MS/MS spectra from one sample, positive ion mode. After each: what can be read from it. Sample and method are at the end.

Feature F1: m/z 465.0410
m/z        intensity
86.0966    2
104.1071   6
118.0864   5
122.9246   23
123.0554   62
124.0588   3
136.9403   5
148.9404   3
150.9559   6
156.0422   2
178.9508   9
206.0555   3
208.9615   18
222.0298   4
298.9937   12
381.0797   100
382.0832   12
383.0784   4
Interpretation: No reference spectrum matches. Formula: undetermined. By mass alone: 123.0554 C6H7N2O+, 118.0864 C5H12NO2+, 104.1071 C5H14NO+. Eluted at 17 s.

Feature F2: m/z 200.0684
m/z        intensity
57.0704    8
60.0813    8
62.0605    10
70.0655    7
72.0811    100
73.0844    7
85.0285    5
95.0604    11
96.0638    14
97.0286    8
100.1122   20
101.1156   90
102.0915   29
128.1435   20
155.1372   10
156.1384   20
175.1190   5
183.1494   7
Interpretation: Composition C7H15KNO3+; not identified further. This ion alone may not settle the call. Much of the strong signal is not assigned to this ion. Eluted at 17 s.

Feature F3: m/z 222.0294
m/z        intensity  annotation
58.0656    4          C3H8N+
71.0732    2
85.0286    4
86.0966    87         C5H12N+
87.0999    5
90.0551    6
91.0584    3
97.0284    2
104.1070   73         C5H14NO+
105.1104   4
118.0863   16
126.0551   4
138.0550   4
162.9558   86         C2H5KO4P+ (C3H9N lost)
164.9538   3
185.1006   3
203.1106   2
222.0294   100        precursor
Interpretation: Ion C5H14KNO4P+, likely [M+K]+ of C5H14NO4P; structure open. Confidence 0.82. Eluted at 18 s.
Structure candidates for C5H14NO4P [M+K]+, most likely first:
  Phosphocholine, C[N+](C)(C)CCOP(=O)([O-])O: 0.28
  not listed: 0.72

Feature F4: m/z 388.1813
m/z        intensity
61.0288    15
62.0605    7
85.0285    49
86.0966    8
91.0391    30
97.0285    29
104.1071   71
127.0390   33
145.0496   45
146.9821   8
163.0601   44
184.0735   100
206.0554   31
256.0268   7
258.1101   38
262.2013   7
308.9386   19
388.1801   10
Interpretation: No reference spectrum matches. Formula: undetermined. By mass alone: 163.0601 C6H11O5+, 145.0496 C6H9O4+, 127.0390 C6H7O3+, 104.1071 C5H14NO+, 97.0285 C5H5O2+, 91.0391 C3H7O3+, 86.0966 C5H12N+, 85.0285 C4H5O2+, 62.0605 C2H8NO+, 61.0288 C2H5O2+. Eluted at 22 s.

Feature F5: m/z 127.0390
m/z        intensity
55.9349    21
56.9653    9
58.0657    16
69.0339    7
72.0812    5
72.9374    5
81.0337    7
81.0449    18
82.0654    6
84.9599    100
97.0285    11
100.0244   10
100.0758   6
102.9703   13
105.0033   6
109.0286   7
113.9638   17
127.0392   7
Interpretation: Best ion formula, uncertain: C6H7O3+. This scan alone may not settle the call. Much of the strong signal is not assigned to this ion. Eluted at 22 s.

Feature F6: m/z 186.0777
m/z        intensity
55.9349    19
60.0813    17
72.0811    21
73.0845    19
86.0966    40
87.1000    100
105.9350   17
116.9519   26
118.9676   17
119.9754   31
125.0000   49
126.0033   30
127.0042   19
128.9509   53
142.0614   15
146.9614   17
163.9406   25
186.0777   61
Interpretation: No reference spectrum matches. Formula: undetermined. Losses from the precursor: C3H9N to 127.0042. By mass alone: 72.0811 C4H10N+, 60.0813 C3H10N+. Eluted at 27 s.

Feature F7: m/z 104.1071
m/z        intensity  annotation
53.0391    2          C4H5+ (CH9NO lost)
57.0704    1          C4H9+ (CH5NO lost)
58.0656    9          C3H8N+ (C2H6O lost)
60.0449    2          C2H6NO+ (C3H8 lost)
60.0560    1
60.0812    14         C3H10N+ (C2H4O lost)
61.0401    1
61.0846    1
77.0388    1
78.9973    1
84.0627    1
86.0604    1
95.0492    14
96.0237    1
97.0078    2
104.1071   100        precursor
Interpretation: [M]+ of C5H14NO; best candidate, uncertain: Choline, C[N+](C)(C)CCO. Class: Organonitrogen compounds. Confidence 0.70. Eluted at 39 s.
Structure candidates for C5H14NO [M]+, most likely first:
  Choline, C[N+](C)(C)CCO: 0.70
  not listed: 0.30

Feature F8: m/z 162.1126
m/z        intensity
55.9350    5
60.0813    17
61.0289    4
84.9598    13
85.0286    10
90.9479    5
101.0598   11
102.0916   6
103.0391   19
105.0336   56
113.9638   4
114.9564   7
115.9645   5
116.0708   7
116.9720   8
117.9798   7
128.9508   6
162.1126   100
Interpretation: Composition C7H16NO3+; not identified further. This scan alone may not settle the call. Eluted at 46 s.

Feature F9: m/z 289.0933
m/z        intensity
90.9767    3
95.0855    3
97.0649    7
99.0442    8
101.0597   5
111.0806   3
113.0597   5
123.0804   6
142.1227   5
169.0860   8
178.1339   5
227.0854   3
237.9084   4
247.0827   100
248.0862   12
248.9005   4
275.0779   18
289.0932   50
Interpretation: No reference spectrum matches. Candidate ion formulas, none certain: C13H13N4O4+ (65% of fragment height). Losses from the precursor: C2H2O to 247.0827. By mass alone: 142.1227 C8H16NO+, 123.0804 C8H11O+, 99.0442 C5H7O2+, 97.0649 C6H9O+. Eluted at 50 s.

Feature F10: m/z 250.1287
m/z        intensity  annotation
57.0340    9          C3H5O+
59.0497    100        C3H7O+
69.0451    37
94.0653    8          C6H8N+
101.0598   30         C5H9O2+
102.0914   7          C5H12NO+
105.0336   8          C7H5O+
116.1072   14         C6H14NO+
117.0910   24         C6H13O2+
123.0806   8          C8H11O+
123.1170   8          C9H15+
133.0499   9          C5H9O4+
137.1074   48
146.0600   10         C9H8NO+
178.1341   16
218.0664   9
226.9232   26
233.1173   8
Interpretation: Best ion formula, uncertain: C10H20NO6+. This scan alone may not settle the call. Confidence 0.72. Eluted at 50 s.

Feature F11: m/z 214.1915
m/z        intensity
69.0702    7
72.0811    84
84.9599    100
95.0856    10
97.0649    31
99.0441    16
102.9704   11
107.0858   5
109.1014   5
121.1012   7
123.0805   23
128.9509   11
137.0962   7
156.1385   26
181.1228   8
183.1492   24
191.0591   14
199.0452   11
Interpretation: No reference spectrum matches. Formula: undetermined. Losses from the precursor: CH5N to 183.1492. By mass alone: 156.1385 C9H18NO+, 97.0649 C6H9O+, 95.0856 C7H11+, 72.0811 C4H10N+, 69.0702 C5H9+. Eluted at 52 s.

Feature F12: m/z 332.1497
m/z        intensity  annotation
105.0337   6          C7H5O+
149.0599   100        C9H9O2+
150.0633   11
Interpretation: Likely Diethylene glycol dibenzoate, O=C(OCCOCCOC(=O)c1ccccc1)c1ccccc1 or a close isomer (C18H18O5, [M+NH4]+). Class: Benzene and substituted derivatives. Confidence 0.89. Eluted at 57 s.
Structure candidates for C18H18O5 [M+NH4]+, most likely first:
  Diethylene glycol dibenzoate, O=C(OCCOCCOC(=O)c1ccccc1)c1ccccc1: 0.49
  not listed: 0.51

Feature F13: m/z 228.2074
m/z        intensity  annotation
51.9039    5
53.9598    5
72.0812    100        C4H10N+
86.8641    5
88.1260    6
105.0336   11         C7H5O+
109.1014   6          C8H13+
117.0181   5
127.0047   5
128.9509   12
149.0600   29
149.9886   5
156.1382   35         C9H18NO+ (C3H8N2 lost)
157.1417   7
160.0764   14
163.9404   37
183.1494   47         C10H19N2O+ (C2H7N lost)
211.9865   6
Interpretation: Best ion formula, uncertain: C12H26N3O+. This ion alone may not settle the call. Confidence 0.80. Eluted at 117 s.

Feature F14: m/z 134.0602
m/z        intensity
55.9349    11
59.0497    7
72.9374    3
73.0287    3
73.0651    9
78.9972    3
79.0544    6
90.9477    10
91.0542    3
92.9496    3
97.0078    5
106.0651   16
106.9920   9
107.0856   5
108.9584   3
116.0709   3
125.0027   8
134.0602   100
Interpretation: Composition C8H8NO+; not identified further. Eluted at 139 s.

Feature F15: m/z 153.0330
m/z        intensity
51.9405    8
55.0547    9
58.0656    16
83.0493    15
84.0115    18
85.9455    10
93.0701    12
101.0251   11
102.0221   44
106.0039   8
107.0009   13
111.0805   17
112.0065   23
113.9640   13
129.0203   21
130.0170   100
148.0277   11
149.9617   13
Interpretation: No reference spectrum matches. Formula: undetermined. By mass alone: 58.0656 C3H8N+, 55.0547 C4H7+. Eluted at 188 s.

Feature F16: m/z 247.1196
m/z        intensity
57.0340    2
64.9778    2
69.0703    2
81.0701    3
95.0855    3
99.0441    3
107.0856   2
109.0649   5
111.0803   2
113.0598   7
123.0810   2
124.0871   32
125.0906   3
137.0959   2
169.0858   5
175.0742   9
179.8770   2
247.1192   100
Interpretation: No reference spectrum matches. Candidate ion formulas, none certain: C12H15N4O2+ (71% of fragment height). By mass alone: 137.0959 C9H13O+, 124.0871 C6H10N3+, 123.0810 C8H11O+, 113.0598 C6H9O2+, 111.0803 C7H11O+, 109.0649 C7H9O+, 107.0856 C8H11+, 99.0441 C5H7O2+, 95.0855 C7H11+, 81.0701 C6H9+, 69.0703 C5H9+, 57.0340 C3H5O+. Eluted at 190 s.

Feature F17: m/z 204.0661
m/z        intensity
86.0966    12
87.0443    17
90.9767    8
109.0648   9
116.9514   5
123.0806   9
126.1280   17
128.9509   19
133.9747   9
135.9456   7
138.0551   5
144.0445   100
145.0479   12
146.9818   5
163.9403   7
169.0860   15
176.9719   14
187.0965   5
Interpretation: Ion C11H10NO3+, likely [M+H]+ of C11H9NO3; structure open. Eluted at 204 s.

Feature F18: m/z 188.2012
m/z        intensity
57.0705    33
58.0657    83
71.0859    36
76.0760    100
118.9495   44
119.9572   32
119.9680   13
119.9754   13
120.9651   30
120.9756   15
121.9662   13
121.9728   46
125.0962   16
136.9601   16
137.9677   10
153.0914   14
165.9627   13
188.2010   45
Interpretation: Ion C11H26NO+, likely [M+H]+ of C11H25NO; structure open. Eluted at 205 s.

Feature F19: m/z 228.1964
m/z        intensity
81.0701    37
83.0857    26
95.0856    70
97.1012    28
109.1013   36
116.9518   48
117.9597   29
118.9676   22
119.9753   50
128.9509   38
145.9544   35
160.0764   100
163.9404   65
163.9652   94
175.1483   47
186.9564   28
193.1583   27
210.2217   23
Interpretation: Composition C13H26NO2+; not identified further. Eluted at 214 s.

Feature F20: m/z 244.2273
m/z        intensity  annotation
57.0704    6          C4H9+
58.0657    12
71.0858    3          C5H11+
81.0701    4          C6H9+
83.0858    4          C6H11+
95.0856    4          C7H11+
104.0707   21
121.1010   3          C9H13+
123.1168   3          C9H15+
163.1482   4          C12H19+ (C2H11NO2 lost)
169.0860   4
176.9716   7
180.1748   5          C12H22N+ (C2H8O2 lost)
208.1699   4
221.9311   7
226.1804   22
227.1838   3
244.2274   100        precursor
Interpretation: Best ion formula, uncertain: C14H30NO2+. Confidence 0.70. Eluted at 222 s.

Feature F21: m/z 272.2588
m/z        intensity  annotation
57.0340    2          C3H5O+
57.0704    2          C4H9+
72.0811    3          C4H10N+
81.0701    4          C6H9+
87.0442    27         C4H7O2+
95.0856    4          C7H11+
109.1013   3          C8H13+
121.1012   2          C9H13+
137.1329   4          C10H17+
161.1326   2
175.1483   2
179.1431   3
186.2218   24         C12H28N+ (C4H6O2 lost)
187.2252   2
221.9308   2
228.1263   3
228.1959   4          C13H26NO2+ (C3H8 lost)
272.2587   100        precursor
Interpretation: Best ion formula, uncertain: C16H34NO2+. This scan alone may not settle the call. Confidence 0.86. Eluted at 224 s.

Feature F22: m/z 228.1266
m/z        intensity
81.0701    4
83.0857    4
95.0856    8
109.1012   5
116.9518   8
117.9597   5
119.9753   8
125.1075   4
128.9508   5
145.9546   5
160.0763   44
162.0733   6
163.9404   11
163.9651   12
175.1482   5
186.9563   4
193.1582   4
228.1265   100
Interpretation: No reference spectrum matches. Formula: undetermined. By mass alone: 125.1075 C7H13N2+, 109.1012 C8H13+, 95.0856 C7H11+, 83.0857 C6H11+, 81.0701 C6H9+. Eluted at 230 s.

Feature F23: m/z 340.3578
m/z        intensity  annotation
57.0704    4          C4H9+
69.0703    2          C5H9+
71.0859    2          C5H11+
81.0700    2          C6H9+
85.0285    3
85.1013    2          C6H13+
86.1226    2
89.0597    3
91.8915    3
95.0857    2          C7H11+
97.0646    3          C6H9O+
155.1432   24         C10H19O+
156.1467   2
186.2218   11         C12H28N+
200.2010   3          C12H26NO+
205.9653   2
267.1231   2
340.3576   100        precursor
Interpretation: Best ion formula, uncertain: C22H46NO+. Confidence 0.88. Eluted at 231 s.
Structure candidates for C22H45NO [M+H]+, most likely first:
  Docosanamide, CCCCCCCCCCCCCCCCCCCCCC(N)=O: 0.13
  not listed: 0.87

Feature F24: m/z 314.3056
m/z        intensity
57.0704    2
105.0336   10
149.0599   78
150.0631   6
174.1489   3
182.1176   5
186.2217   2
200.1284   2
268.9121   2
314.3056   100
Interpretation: Ion C19H40NO2+, likely [M]+ of C19H40NO2; structure open. Eluted at 243 s.

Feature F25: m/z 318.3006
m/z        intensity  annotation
57.0704    17         C4H9+
58.0656    7          C3H8N+
69.0703    10         C5H9+
83.0858    6          C6H11+
91.0543    54         C7H7+
97.0648    6          C6H9O+
97.1013    6          C7H13+
113.0597   6          C6H9O2+
127.1118   9          C8H15O+
136.1123   24         C9H14N+
183.1745   100
184.1779   13
185.0809   7
212.2377   6          C14H30N+
226.2168   7
236.1759   9
256.2637   26         C16H34NO+ (C2H6O2 lost)
318.3008   62         precursor
Interpretation: Best ion formula, uncertain: C18H40NO3+. Confidence 0.84. Eluted at 247 s.

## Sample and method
Species: Mus musculus
Acquired on: Q Exactive
Sample: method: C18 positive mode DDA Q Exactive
Project: Maternal Infant Mouse Antibiotics
Accession: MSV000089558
